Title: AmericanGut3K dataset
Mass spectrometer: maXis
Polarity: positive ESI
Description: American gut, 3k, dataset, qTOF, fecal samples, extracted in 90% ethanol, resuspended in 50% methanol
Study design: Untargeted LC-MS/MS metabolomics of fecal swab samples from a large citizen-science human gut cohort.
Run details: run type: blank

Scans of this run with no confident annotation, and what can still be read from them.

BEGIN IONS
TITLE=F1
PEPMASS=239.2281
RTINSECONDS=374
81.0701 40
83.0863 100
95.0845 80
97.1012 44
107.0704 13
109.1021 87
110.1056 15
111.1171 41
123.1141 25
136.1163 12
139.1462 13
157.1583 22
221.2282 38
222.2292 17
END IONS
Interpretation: Formula: undetermined. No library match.

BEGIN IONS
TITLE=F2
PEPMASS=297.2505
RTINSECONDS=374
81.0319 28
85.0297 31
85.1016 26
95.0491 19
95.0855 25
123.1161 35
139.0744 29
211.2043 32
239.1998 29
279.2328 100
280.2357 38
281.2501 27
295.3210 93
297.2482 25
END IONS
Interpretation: Small ions: 95.0855 C7H11+, 85.1016 C6H13+. Formula: undetermined. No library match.

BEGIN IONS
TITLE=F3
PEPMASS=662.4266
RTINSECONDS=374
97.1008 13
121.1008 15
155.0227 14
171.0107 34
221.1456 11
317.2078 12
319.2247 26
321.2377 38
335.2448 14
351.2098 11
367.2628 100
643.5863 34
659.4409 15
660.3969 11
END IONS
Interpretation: Small ions: 121.1008 C9H13+, 97.1008 C7H13+. Formula: undetermined. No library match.
